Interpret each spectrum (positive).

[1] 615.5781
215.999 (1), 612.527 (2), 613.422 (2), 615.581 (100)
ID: Tentative composition C38H76N2NaO2+. This ion alone may not settle the call. Eluted at 11.9 min.

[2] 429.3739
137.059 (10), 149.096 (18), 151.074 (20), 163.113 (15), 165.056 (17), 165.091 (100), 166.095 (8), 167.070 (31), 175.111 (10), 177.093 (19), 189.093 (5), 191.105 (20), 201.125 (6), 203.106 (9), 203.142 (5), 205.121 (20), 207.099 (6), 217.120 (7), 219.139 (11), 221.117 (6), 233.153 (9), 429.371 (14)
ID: Ion formula C29H49O2+; adduct and structure open. Class: Prenol lipids. This scan alone may not settle the call. Eluted at 10.6 min.
Ranked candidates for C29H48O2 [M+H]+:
- C=C(C)CCCC(C)CCCC(C)CCCC1(C)CCc2c(C)c(O)c(C)c(C)c2O1 (0.30)
- C=C(C)C(CCC(C)CCCC(C)C)CCC1(C)CCc2c(C)c(O)c(C)c(C)c2O1 (0.03)
- not listed (0.67)

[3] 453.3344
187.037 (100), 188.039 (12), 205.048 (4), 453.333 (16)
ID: Tentative composition C28H46NaO3+. Eluted at 10.6 min.
Ranked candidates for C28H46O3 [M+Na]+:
- Cc1c(O)cc2c(c1C=O)OC(C)(CCCC(C)CCCC(C)CCCC(C)C)CC2 (0.11)
- Cc1cc(O)c(C=O)c2c1OC(C)(CCCC(C)CCCC(C)CCCC(C)C)CC2 (0.10)
- CC(=O)c1c(O)ccc2c1OC(C)(CCCC(C)CCCC(C)CCCC(C)C)CC2 (0.06)
- CC(=O)c1cc2c(cc1O)OC(C)(CCCC(C)CCCC(C)CCCC(C)C)CC2 (0.04)
- not listed (0.69)

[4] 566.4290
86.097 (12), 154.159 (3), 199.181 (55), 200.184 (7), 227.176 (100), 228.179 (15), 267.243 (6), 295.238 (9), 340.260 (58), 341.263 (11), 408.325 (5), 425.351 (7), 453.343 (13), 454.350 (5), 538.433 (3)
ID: [M+H]+ of C30H55N5O5; a weak lead is Viscumamide, CCC(C)C1NC(=O)C(CC(C)C)NC(=O)C(C(C)CC)NC(=O)C(CC(C)C)NC(=O)C(CC(C)C)NC1=O or something close to it. Eluted at 7.2 min.
Ranked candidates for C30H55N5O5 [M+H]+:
- CC(C)CC1NC(=O)C(CC(C)C)NC(=O)C(CC(C)C)NC(=O)C(CC(C)C)NC(=O)C(CC(C)C)NC1=O (0.19)
- Viscumamide, CCC(C)C1NC(=O)C(CC(C)C)NC(=O)C(C(C)CC)NC(=O)C(CC(C)C)NC(=O)C(CC(C)C)NC1=O (0.13)
- Clavatustide C, CCC(C)C1NC(=O)C(CC(C)C)NC(=O)C(CC(C)C)NC(=O)C(CC(C)C)NC(=O)C(C(C)CC)NC1=O (0.07)
- Cyclo-(L-Ile-Leu-Leu-Leu-Leu), CCC(C)C1NC(=O)C(CC(C)C)NC(=O)C(CC(C)C)NC(=O)C(CC(C)C)NC(=O)C(CC(C)C)NC1=O (0.07)
- not listed (0.54)

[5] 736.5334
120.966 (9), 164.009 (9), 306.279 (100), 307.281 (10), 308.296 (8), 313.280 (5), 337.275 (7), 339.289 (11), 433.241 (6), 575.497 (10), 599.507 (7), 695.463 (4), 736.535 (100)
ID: A weak lead: HexCer 34:2;O3, C40H75NO9, [M+Na]+. This ion alone may not settle the call. Eluted at 9.9 min.

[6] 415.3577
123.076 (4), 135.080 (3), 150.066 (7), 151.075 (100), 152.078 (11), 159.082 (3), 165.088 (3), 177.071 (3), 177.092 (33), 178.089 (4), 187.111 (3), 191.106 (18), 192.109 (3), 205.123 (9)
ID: Tentative composition C28H47O2+. Eluted at 10.3 min.
Ranked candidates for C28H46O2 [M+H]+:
- CC(C)=CCCC(C)CCCC(C)CCCC1(C)CCc2cc(O)c(C)c(C)c2O1 (0.28)
- CC(C)=CCCC(C)CCCC(C)CCCC1(C)CCc2c(C)c(O)cc(C)c2O1 (0.13)
- not listed (0.59)

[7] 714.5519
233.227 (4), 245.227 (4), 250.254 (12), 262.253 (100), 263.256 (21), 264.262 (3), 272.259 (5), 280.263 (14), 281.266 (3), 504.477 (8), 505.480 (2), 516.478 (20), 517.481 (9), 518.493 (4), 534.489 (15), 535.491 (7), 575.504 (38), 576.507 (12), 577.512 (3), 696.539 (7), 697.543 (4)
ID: A weak lead: HexCer 34:2;O3, C40H75NO9, [M+H]+. Eluted at 9.9 min.

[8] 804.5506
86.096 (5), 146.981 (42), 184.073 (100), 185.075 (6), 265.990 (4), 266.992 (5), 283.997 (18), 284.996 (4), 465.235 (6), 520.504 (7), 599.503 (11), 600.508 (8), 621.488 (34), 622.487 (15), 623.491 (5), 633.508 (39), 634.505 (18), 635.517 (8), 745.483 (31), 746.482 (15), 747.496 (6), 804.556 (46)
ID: Likely the lipid PC 38:7 (C46H78NO8P, [M+H]+). Eluted at 9.9 min.

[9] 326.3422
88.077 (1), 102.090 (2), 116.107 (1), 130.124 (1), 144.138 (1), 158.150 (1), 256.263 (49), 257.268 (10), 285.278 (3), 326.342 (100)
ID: Candidate ion formulas, none certain: C21H44NO+ 0.83. Top candidate: [M+H]+ of C21H43NO. Eluted at 9.5 min.

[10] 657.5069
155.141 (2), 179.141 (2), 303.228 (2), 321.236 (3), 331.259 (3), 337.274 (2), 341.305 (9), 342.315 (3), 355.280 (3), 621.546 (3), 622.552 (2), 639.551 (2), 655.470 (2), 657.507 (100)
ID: Tentative composition C39H70NaO6+. Eluted at 11.1 min.

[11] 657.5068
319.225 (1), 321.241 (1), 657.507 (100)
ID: Tentative composition C39H70NaO6+. Eluted at 11.1 min.

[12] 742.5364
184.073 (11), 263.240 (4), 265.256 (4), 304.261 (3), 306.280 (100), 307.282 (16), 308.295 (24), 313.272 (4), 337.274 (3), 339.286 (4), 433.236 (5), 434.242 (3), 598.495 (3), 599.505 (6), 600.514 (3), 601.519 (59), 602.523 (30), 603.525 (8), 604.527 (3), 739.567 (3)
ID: Ion formula C41H77NO8P+; adduct and structure open. Eluted at 10.1 min.

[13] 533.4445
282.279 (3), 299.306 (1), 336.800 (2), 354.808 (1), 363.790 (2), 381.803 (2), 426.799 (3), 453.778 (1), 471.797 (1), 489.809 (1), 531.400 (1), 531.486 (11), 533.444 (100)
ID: Ion formula C34H58N2NaO+; adduct and structure open. This ion alone may not settle the call. Eluted at 11.2 min.

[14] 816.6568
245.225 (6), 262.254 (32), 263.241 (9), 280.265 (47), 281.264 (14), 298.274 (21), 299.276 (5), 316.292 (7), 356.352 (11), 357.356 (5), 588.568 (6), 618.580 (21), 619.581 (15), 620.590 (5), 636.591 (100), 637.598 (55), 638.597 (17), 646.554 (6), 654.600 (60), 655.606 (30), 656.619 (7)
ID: A weak lead: HexCer 40:1;O4, C46H89NO10, [M+H]+. Eluted at 11.4 min.

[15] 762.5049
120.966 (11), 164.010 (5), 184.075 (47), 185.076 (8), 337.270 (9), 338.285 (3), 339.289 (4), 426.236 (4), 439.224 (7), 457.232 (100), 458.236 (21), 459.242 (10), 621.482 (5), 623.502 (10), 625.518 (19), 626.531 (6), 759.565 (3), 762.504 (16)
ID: C41H74NNaO8P+; most likely C41H74NO8P as [M+Na]+. No structure assigned. Eluted at 9.3 min.
Ranked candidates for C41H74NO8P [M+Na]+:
- LNAPE 18:2/N-18:2, CCCCCC=CCC=CCCCCCCCC(=O)NCCOP(=O)(O)OCC(O)COC(=O)CCCCCCCC=CCC=CCCCCC (0.30)
- not listed (0.70)

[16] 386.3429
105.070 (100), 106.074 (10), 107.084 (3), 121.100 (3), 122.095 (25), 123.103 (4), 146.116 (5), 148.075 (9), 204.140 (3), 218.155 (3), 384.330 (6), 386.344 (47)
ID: Candidate ion formulas, none certain: C26H44NO+ 0.61. Top candidate: [M+H]+ of C26H43NO. Small ions: 105.070 C8H9+. Eluted at 9.5 min.

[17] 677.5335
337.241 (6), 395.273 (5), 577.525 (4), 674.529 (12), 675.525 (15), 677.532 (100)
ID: Reads as inorganic or metal-containing ion. Eluted at 10.8 min.

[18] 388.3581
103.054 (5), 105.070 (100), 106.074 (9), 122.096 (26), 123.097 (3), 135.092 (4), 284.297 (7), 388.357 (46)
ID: [M+H]+ of C26H45NO; a weak lead is N-(2-phenylethyl)octadecanamide, CCCCCCCCCCCCCCCCCC(=O)NCCc1ccccc1 or something close to it. The candidate was generated in silico. Eluted at 9.9 min.
Ranked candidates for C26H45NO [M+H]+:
- N-(2-phenylethyl)octadecanamide, CCCCCCCCCCCCCCCCCC(=O)NCCc1ccccc1 (in silico) (0.67)
- not listed (0.33)

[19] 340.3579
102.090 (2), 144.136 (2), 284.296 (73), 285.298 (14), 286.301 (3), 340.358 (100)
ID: Tentative composition C22H46NO+. The call may need more than this one scan. Eluted at 9.8 min.

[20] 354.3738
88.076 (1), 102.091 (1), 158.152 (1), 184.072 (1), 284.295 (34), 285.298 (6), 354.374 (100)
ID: C23H48NO+; most likely C23H47NO as [M+H]+. No structure assigned. Eluted at 10.0 min.
Ranked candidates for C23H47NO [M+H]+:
- amylamine-C18:0, CCCCCCCCCCCCCCCCCC(=O)NCCCCC (0.30)
- N-(3-methylbutyl)octadecanamide, CCCCCCCCCCCCCCCCCC(=O)NCCC(C)C (0.14)
- CCCCCNC(=O)CCCCCCCCCCCCCCC(C)C (in silico) (0.05)
- CCCCCCCCCCCCCCCCCC(=O)NCC(C)CC (in silico) (0.04)
- not listed (0.47)

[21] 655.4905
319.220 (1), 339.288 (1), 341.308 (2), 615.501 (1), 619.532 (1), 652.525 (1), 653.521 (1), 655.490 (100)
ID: Tentative composition C39H68NaO6+. This scan alone may not settle the call. Eluted at 10.8 min.

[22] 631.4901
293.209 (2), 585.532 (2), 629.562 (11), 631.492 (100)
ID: Ion formula C37H68NaO6+; adduct and structure open. This scan alone may not settle the call. Eluted at 11.0 min.

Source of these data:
Source given for the study: food metagenome
Mass spectrometer: maXis
Run details: method: C18 reverse phase, positive ESI, maXis Impact HD; material: dark chocolate 72%; food source: plant; extract: ethanol-water (19:1)
Title: GFOP - Food - Italy - Italy plate2
